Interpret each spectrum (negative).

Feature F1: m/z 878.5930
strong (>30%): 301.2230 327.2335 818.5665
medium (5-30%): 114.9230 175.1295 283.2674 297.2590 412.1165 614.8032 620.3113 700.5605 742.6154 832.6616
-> Composition C49H85NO10P-; not identified further. Elutes at 16.7 min. CE 25.

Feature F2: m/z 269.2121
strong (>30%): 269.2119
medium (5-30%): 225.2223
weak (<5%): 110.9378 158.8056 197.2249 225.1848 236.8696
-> Best ion formula, uncertain: C16H29O3-. A better scan would help confirm this. Elutes at 17.0 min. CE 25.

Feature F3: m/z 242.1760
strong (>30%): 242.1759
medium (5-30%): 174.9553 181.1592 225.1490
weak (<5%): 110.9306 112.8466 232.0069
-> Best ion formula, uncertain: C13H24NO3-. Elutes at 16.6 min. CE 25.

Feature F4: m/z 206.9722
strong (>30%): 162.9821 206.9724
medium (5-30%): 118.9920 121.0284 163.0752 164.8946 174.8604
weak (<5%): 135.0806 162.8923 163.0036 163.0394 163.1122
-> Likely inorganic or metal-containing ion. The spectrum may be mixed. Elutes at 16.6 min. CE 25.

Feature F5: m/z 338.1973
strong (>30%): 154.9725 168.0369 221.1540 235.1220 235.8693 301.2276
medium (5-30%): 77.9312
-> Best ion formula, uncertain: C18H28NO5-. A better scan would help confirm this. Much of the strong signal is not assigned to this ion. Elutes at 16.6 min. CE 25.

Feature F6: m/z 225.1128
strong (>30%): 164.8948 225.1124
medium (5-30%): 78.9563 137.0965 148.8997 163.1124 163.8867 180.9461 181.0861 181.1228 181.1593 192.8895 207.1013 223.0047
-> Losses from the precursor: H2O to 207.1013, CO2 to 181.1228. The spectrum may be mixed. Elutes at 16.6 min. CE 25.

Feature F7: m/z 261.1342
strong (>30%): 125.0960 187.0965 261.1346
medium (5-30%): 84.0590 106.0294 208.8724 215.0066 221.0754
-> Best ion formula, uncertain: C12H21O6-. A better scan would help confirm this. The spectrum may be mixed. Elutes at 16.6 min. CE 25.
Assigned peaks: 187.0965 = C9H15O4-; 261.1346 = C12H21O6- precursor

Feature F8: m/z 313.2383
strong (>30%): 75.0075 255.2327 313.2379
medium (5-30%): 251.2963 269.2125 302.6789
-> Likely formula C18H34O4 ([M-H]-, ion C18H33O4-). Elutes at 16.8 min. CE 25.

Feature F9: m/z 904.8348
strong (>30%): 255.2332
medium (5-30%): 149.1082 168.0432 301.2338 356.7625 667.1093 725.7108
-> Best ion formula, uncertain: C57H110NO6-. Elutes at 16.8 min. CE 25.
Assigned peaks: 168.0432 = C8H8O4-•; 255.2332 = C16H31O2-

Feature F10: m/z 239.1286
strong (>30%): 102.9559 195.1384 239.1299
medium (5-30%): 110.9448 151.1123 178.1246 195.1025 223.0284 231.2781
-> Losses from the precursor: CO2 to 195.1384. The spectrum may be mixed. Elutes at 16.7 min. CE 25.

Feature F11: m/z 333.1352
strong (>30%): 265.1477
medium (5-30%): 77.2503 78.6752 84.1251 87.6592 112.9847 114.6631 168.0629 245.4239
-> Best ion formula, uncertain: C13H26NaO6S-. This ion alone may not settle the call. Elutes at 16.7 min. CE 25.
Assigned peaks: 112.9847 = C2H2NaO4-; 265.1477 = C12H25O4S-

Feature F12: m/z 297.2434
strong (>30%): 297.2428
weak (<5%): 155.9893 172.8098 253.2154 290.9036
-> Best ion formula, uncertain: C18H33O3-. A better scan would help confirm this. Elutes at 16.7 min. CE 25.

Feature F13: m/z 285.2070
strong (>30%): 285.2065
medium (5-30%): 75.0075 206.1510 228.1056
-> Best ion formula, uncertain: C16H29O4-. Elutes at 16.6 min. CE 25.

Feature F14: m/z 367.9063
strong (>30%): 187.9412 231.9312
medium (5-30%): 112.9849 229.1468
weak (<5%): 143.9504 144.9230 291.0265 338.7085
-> Likely inorganic or metal-containing ion. Elutes at 16.8 min. CE 25.

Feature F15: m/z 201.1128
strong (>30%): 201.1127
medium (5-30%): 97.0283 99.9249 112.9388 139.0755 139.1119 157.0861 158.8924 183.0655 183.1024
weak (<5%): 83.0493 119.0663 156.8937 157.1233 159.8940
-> Likely formula C10H18O4 ([M-H]-, ion C10H17O4-). A better scan would help confirm this. The spectrum may be mixed. Elutes at 16.7 min. CE 25.
Assigned peaks: 83.0493 = C5H7O-; 139.0755 = C8H11O2-; 139.1119 = C9H15O-; 157.0861 = C8H13O3-; 157.1233 = C9H17O2-; 183.1024 = C10H15O3-; 201.1127 = C10H17O4- precursor
Candidates for C10H18O4 [M-H]-, with the chance of each: 39% Sebacic acid, O=C(O)CCCCCCCCC(=O)O; 3% 3-hydroxy-4-oxodecanoic acid, CCCCCCC(=O)C(O)CC(=O)O; 58% something else

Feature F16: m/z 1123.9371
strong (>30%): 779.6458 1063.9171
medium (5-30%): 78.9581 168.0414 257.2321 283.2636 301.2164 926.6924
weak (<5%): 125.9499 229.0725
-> Best ion formula, uncertain: C66H128N2O9P-. Elutes at 16.6 min. CE 25.
Assigned peaks: 78.9581 = O3P-; 229.0725 = C10H13O6-; 283.2636 = C18H35O2-; 301.2164 = C20H29O2-; 1063.9171 = C64H124N2O7P-
Candidates for C65H127N2O7P [M+HCOO]-, with the chance of each: 11% CCCCCCCCC=CCCCCCCCCCCCCCC(=O)NC(COP(=O)([O-])OCC[N+](C)(C)C)C(C=CCCCCCCCCCCCCC)OC(=O)CCCCCCCCCCCCCCCCC; 8% CCCCCCCCC=CCCCCCCCCCCCCCCCC(=O)NC(COP(=O)([O-])OCC[N+](C)(C)C)C(C=CCCCCCCCCCCC)OC(=O)CCCCCCCCCCCCCCCCC; 81% something else

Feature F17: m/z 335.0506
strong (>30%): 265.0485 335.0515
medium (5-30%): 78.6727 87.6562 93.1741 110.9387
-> [M-H]- of C15H10F6O2; probably Bisphenol AF, Oc1ccc(C(c2ccc(O)cc2)(C(F)(F)F)C(F)(F)F)cc1 or a near isomer. Elutes at 16.9 min. CE 25.
Assigned peaks: 265.0485 = C14H8F3O2-; 335.0515 = C15H9F6O2- precursor
Candidates for C15H10F6O2 [M-H]-, with the chance of each: 11% Bisphenol AF, Oc1ccc(C(c2ccc(O)cc2)(C(F)(F)F)C(F)(F)F)cc1; 89% something else

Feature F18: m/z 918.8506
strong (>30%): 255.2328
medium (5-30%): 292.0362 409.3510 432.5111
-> Best ion formula, uncertain: C58H112NO6-. Class: Fatty Acyls. Elutes at 17.0 min. CE 25.
Assigned peaks: 255.2328 = C16H31O2-

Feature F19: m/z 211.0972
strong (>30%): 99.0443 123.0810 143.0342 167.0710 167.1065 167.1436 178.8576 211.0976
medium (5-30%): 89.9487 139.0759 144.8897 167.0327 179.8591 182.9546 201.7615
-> Losses from the precursor: CO2 to 167.1065, C5H8 to 143.0342. The spectrum may be mixed. Elutes at 16.6 min. CE 25.

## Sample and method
Organism or sample type: Mus musculus
Instrument: Thermo Q Exactive Plus Orbitrap
Run details: time: 3 h NAC; method: negative mode, reversed phase C18; material: liver; genotype: wild type; treatment: 24 h fasting then N-acetylcysteine; chromatography: Reversed phase; ACQUITY UPLC CSH C18 (100 x 2.1mm,1.7um)
Dataset: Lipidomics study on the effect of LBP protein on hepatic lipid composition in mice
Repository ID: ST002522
